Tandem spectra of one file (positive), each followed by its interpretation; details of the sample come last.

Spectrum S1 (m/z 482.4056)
[283.1742, 100] C12H27O7+, [89.0595, 88]
[133.0854, 43], [45.0342, 30] C2H5O+
[177.1138, 23], [210.1209, 13]
[282.2873, 13], [73.0273, 12] C3H5O2+
[155.0905, 12], [169.0930, 11]
[393.1408, 10], [463.3501, 10]
[274.1445, 10], [119.0667, 10]
[137.1288, 10], [149.0960, 9] C10H13O+
[307.2235, 9], [187.1125, 9]
[342.6813, 9], [410.2939, 9]
[159.1136, 9], [466.3644, 9]
[193.1211, 9] C12H17O2+, [309.8036, 8]
[239.1555, 8], [305.0535, 8]
[87.0470, 8], [177.0915, 8]
Call: Best ion formula, uncertain: C25H56NO7+. A better scan would help confirm this. Confidence 0.88. Retention 1397 s.

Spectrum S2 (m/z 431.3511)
[151.0753, 100] C9H11O2+, [191.1060, 53] C12H15O2+
[431.3554, 31] C28H47O3+ (precursor), [189.0910, 25] C12H13O2+
[57.0711, 21], [135.0817, 20]
[413.3388, 19] C28H45O2+ (loss of H2O), [203.1055, 13] C13H15O2+
[69.0710, 12], [205.1196, 12]
[192.1122, 12], [188.0833, 11] C12H12O2+•
[190.0941, 11], [414.3399, 11]
[83.0839, 11], [167.0745, 9]
[152.0766, 8], [163.1094, 8]
[397.3154, 8], [163.0729, 8]
[55.0636, 8], [175.1124, 8]
[177.0897, 7] C11H13O2+, [97.1043, 7]
[85.1006, 7] C6H13+, [109.1018, 6]
[178.1341, 6], [413.0856, 6]
Call: Best ion formula, uncertain: C28H47O3+. Confidence 0.83. Retention 1400 s.

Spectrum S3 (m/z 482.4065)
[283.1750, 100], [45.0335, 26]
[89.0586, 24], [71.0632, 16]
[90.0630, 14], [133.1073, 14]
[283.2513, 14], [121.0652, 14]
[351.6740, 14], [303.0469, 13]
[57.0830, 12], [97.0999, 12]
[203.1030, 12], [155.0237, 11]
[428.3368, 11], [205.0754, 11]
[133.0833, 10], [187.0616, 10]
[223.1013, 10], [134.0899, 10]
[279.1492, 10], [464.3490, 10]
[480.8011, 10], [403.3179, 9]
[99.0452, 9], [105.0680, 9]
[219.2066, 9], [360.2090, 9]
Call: Small ions: 45.0335 C2H5O+. Retention 1402 s.

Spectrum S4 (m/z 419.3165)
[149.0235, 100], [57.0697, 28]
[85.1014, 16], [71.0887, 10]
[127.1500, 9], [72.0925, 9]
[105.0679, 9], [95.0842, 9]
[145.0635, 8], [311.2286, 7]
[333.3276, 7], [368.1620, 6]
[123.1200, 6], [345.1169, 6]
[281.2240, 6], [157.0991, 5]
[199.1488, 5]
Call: Small ions: 85.1014 C6H13+, 57.0697 C4H9+. Retention 1403 s.

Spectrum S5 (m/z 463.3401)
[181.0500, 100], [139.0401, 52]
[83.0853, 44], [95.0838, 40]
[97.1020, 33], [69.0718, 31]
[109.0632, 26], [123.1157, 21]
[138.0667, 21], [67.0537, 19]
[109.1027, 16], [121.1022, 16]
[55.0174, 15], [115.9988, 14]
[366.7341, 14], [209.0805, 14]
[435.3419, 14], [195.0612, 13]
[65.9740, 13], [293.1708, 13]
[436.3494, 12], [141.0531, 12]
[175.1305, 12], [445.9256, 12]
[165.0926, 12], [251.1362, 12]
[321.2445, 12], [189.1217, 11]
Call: Best ion formula, uncertain: C28H47O5+. Retention 1403 s.

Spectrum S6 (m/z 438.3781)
[239.1481, 100] C10H23O6+, [89.0597, 42]
[105.0695, 25] C8H9+, [145.1009, 22] C11H13+
[133.0861, 19], [147.1149, 18]
[175.1463, 14], [71.0850, 14] C5H11+
[55.0538, 13] C4H7+, [389.6831, 13]
[117.0339, 12], [131.0693, 12] C6H11O3+
[180.1820, 12], [203.1829, 12]
[156.0329, 12], [107.0817, 11]
[189.1642, 11], [219.1799, 11]
[255.2073, 11], [123.1198, 11]
[343.2637, 11], [100.1205, 10]
[177.1623, 10] C13H21+, [240.1516, 10]
[87.0424, 10], [93.0708, 10]
[163.1121, 10] C11H15O+, [83.0854, 10] C6H11+
Call: Best ion formula, uncertain: C23H52NO6+. A better scan would help confirm this. Confidence 0.70. Retention 1403 s.
Chance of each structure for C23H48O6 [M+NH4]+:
  2-[2-[2-[2-(2-tridecoxyethoxy)ethoxy]ethoxy]ethoxy]ethanol, CCCCCCCCCCCCCOCCOCCOCCOCCOCCO (0.24)
  other (0.76)

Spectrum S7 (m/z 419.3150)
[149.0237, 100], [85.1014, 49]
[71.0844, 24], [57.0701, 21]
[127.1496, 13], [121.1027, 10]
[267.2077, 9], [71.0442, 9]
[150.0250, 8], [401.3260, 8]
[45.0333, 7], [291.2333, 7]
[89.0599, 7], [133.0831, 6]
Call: Composition C26H43O4+; not identified further. A better scan would help confirm this. Retention 1406 s.

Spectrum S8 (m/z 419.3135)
[149.0226, 100] C8H5O3+, [57.0705, 26] C4H9+
[127.1489, 13], [167.0344, 11]
[401.2740, 10], [45.0319, 9]
[122.0306, 9], [99.0434, 9] C5H7O2+
[161.0912, 8], [85.1017, 7] C6H13+
[283.2106, 7], [271.2769, 7]
[71.0861, 6] C5H11+
Call: Likely formula C26H42O4 ([M+H]+, ion C26H43O4+). Class: Benzene and substituted derivatives. Confidence 0.86. Retention 1406 s.
Chance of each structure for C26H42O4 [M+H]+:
  Diisononyl phthalate, CC(C)CCCCCCOC(=O)c1ccccc1C(=O)OCCCCCCC(C)C (0.30)
  bis(4,5,5-trimethylhexyl) benzene-1,2-dicarboxylate, CC(CCCOC(=O)c1ccccc1C(=O)OCCCC(C)C(C)(C)C)C(C)(C)C (0.05)
  bis(3,4,4-trimethylhexyl) benzene-1,2-dicarboxylate, CCC(C)(C)C(C)CCOC(=O)c1ccccc1C(=O)OCCC(C)C(C)(C)CC (0.05)
  2-(15-methylheptadecoxycarbonyl)benzoic acid, CCC(C)CCCCCCCCCCCCCCOC(=O)c1ccccc1C(=O)O (0.04)
  bis(4,5-dimethylheptyl) benzene-1,2-dicarboxylate, CCC(C)C(C)CCCOC(=O)c1ccccc1C(=O)OCCCC(C)C(C)CC (0.04)
  other (0.52)

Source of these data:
Organism: Nepenthes x ventrata
Mass spectrometer: Bruker Daltonics maXis series
Preparation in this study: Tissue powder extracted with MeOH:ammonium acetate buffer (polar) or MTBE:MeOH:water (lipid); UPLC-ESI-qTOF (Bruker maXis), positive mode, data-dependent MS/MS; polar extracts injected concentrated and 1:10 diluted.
Time: 72 h
Treatment: untreated (no prey)
Material: leaf blade
Method: concentrated injection, positive mode
Extract: polar (methanol buffer)
Study: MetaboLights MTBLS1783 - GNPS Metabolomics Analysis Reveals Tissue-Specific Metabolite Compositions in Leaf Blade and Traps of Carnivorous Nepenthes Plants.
